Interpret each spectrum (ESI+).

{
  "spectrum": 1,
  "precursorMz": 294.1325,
  "data": [[95.0472, 0.09], [119.0468, 0.21], [136.0742, 1.00, "C8H10NO+"], [137.0783, 0.14], [147.0448, 0.13], [148.0325, 0.09], [165.0507, 0.34], [179.0714, 0.09], [193.0809, 0.09], [249.1565, 0.12]]
}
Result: Likely formula C15H19NO5 ([M+H]+, ion C15H20NO5+). Class: Carboxylic acids and derivatives. Elutes at 443 s.

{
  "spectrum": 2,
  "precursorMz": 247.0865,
  "data": [[130.0626, 0.06], [165.0750, 0.06], [192.0770, 0.07], [204.0813, 0.06], [218.0751, 0.06], [219.0910, 0.59, "C15H11N2+"], [220.0850, 0.12], [229.0736, 0.19, "C16H9N2+"], [230.0780, 0.07], [247.0853, 1.00, "C16H11N2O+ (precursor)"]]
}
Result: Likely formula C16H10N2O ([M+H]+, ion C16H11N2O+). A better scan would help confirm this. Elutes at 432 s.

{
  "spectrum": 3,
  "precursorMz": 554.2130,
  "data": [[136.0741, 0.26, "C8H10NO+"], [227.1047, 0.05, "C15H15O2+"], [229.1515, 0.04], [245.1120, 1.00, "C10H17N2O5+"], [246.1140, 0.10], [282.1085, 0.05]]
}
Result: Best ion formula, uncertain: C28H32N3O9+. A better scan would help confirm this. Elutes at 426 s.

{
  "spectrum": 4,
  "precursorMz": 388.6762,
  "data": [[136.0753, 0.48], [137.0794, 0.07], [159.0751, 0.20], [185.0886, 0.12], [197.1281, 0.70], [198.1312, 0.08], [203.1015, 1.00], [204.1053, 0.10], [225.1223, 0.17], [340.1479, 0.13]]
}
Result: By mass alone: 159.0751 C6H11N2O3+, 136.0753 C8H10NO+. Possible markers: 136.0753 (tyrosine immonium). Elutes at 426 s.

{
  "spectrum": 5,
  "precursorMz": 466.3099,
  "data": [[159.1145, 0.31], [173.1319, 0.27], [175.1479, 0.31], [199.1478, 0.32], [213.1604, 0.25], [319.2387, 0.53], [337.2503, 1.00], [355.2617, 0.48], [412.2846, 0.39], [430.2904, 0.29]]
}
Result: By mass alone: 173.1319 C13H17+. Elutes at 424 s.

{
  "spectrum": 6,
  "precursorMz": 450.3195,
  "data": [[135.1158, 0.32, "C10H15+"], [147.1152, 0.27, "C11H15+"], [161.1325, 0.56, "C12H17+"], [175.1487, 0.38], [177.1274, 0.27, "C12H17O+"], [201.1632, 0.44, "C15H21+"], [215.1779, 0.39, "C16H23+"], [321.2548, 0.55, "C24H33+"], [339.2657, 1.00, "C24H35O+"], [414.3002, 0.85, "C26H40NO3+"]]
}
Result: Tentatively Glycoursodeoxycholic acid, CC(CCC(=O)NCC(=O)O)C1CCC2C3C(O)CC4CC(O)CCC4(C)C3CCC12C (C26H43NO5, [M+H]+). Class: Steroids and steroid derivatives. Elutes at 445 s.
Candidates for C26H43NO5 [M+H]+, with the chance of each: Glycoursodeoxycholic acid, CC(CCC(=O)NCC(=O)O)C1CCC2C3C(O)CC4CC(O)CCC4(C)C3CCC12C (0.65); glycodeoxycholic acid, CC(CCC(=O)NCC(=O)O)C1CCC2C3CCC4CC(O)CCC4(C)C3CC(O)C12C (0.03); something else (0.32)

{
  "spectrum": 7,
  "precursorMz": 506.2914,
  "data": [[120.0795, 0.07, "C8H10N+"], [148.0040, 1.00, "C2H7NNaO3S+"], [166.0883, 0.10, "C6H16NO2S+"], [197.1266, 0.11], [229.1566, 0.05], [245.0851, 0.06], [276.1324, 0.04], [488.2784, 0.40, "C26H43NNaO4S+"], [489.2864, 0.11, "C26H44NNaO4S+•"], [506.2913, 0.04, "C26H45NNaO5S+ (precursor)"]]
}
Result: Likely Taurolithocholic acid, CC(CCC(=O)NCCS(=O)(=O)O)C1CCC2C3CCC4CC(O)CCC4(C)C3CCC12C or a close isomer (C26H45NO5S, [M+Na]+). Class: Steroids and steroid derivatives. Elutes at 452 s.
Candidates for C26H45NO5S [M+Na]+, with the chance of each: Taurolithocholic acid, CC(CCC(=O)NCCS(=O)(=O)O)C1CCC2C3CCC4CC(O)CCC4(C)C3CCC12C (0.07); CC(CCC(=O)NCCS(=O)(=O)O)C1CCC2C3C(O)CC4CCCCC4(C)C3CCC12C (0.04); something else (0.89)

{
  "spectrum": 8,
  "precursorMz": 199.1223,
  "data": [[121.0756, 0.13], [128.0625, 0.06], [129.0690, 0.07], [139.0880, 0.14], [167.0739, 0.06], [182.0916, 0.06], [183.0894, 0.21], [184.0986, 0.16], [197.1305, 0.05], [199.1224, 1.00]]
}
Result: The ion is C13H15N2+. A better scan would help confirm this. Elutes at 427 s.

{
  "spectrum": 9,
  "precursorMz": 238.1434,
  "data": [[109.0594, 0.06], [133.9631, 0.05], [136.1103, 0.34], [144.9658, 0.05], [148.0779, 0.08], [149.0805, 0.12], [178.1211, 1.00, "C11H16NO+"], [179.1251, 0.19], [195.0866, 0.06], [222.0781, 0.05]]
}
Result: Likely formula C13H19NO3 ([M+H]+, ion C13H20NO3+). A better scan would help confirm this. Elutes at 434 s.

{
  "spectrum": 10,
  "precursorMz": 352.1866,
  "data": [[112.0363, 0.06], [140.0356, 0.04], [175.0842, 0.42], [179.1173, 0.35, "C10H15N2O+"], [180.1190, 0.07], [182.0410, 0.06], [193.0965, 1.00, "C10H13N2O2+"], [194.1016, 0.11], [235.1077, 0.23, "C12H15N2O3+"], [245.1024, 0.06]]
}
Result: Best ion formula, uncertain: C17H26N3O5+. Elutes at 443 s.

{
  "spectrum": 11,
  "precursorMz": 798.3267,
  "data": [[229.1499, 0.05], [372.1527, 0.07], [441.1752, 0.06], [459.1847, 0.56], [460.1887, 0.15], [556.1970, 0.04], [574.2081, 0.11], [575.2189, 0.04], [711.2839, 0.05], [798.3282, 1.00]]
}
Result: Likely formula C35H49N7O13 ([M+Na]+, ion C35H49N7NaO13+). Class: Polypeptides. This ion alone may not settle the call. Elutes at 424 s.

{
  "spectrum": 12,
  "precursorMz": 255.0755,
  "data": [[154.0674, 0.06], [181.0757, 0.57, "C12H9N2+"], [182.0743, 0.06], [209.0692, 0.22, "C13H9N2O+"], [227.0807, 1.00, "C13H11N2O2+"], [228.0850, 0.14], [255.0724, 0.04, "C14H11N2O3+ (precursor)"]]
}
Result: Best ion formula, uncertain: C14H11N2O3+. The call may need more than this one scan. Elutes at 420 s.
Candidates for C14H10N2O3 [M+H]+, with the chance of each: 9H-Pyrido(3,4-b)indole-3-carboxylic acid, 1-acetyl-, CC(=O)c1nc(C(=O)O)cc2c1[nH]c1ccccc12 (0.09); O=C(O)c1cc2c([nH]c3ccccc32)c(C=CO)n1 (in silico) (0.03); something else (0.88)

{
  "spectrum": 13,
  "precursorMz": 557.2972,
  "data": [[120.0773, 0.15], [126.0515, 0.14], [195.1099, 0.11], [244.1274, 0.14, "C10H18N3O4+"], [245.1149, 0.15], [263.1395, 1.00, "C17H17N3+•"], [264.1458, 0.16], [295.1667, 0.27], [360.1913, 0.68, "C19H26N3O4+"], [361.1949, 0.19]]
}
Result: Likely formula C29H40N4O7 ([M+H]+, ion C29H41N4O7+). Class: Polypeptides. Elutes at 447 s.

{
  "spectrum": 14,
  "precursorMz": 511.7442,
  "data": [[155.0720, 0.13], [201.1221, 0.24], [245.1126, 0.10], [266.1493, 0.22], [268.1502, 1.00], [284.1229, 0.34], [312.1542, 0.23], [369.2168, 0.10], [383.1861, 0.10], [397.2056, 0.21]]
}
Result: Not annotated. Elutes at 423 s.

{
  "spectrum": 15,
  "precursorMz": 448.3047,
  "data": [[133.0641, 0.30, "C9H9O+"], [159.1145, 0.77], [161.1323, 0.42, "C12H17+"], [173.1331, 0.32], [199.1475, 0.47, "C15H19+"], [319.2381, 0.44], [337.2523, 1.00, "C24H33O+"], [355.2633, 0.75, "C24H35O2+"], [412.2828, 0.45, "C26H38NO3+"], [430.2962, 0.61]]
}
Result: Likely formula C26H41NO5 ([M+H]+, ion C26H42NO5+). Class: Steroids and steroid derivatives. Elutes at 449 s.

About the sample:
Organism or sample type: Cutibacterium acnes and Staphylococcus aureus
Mass spectrometer: maXis
Strain: KPA171202 and JE2
Medium: BHI liquid medium
Material: culture supernatant XAD16 extract
Method: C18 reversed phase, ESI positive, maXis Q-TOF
Treatment: coculture
Setting: anaerobic culture
Title: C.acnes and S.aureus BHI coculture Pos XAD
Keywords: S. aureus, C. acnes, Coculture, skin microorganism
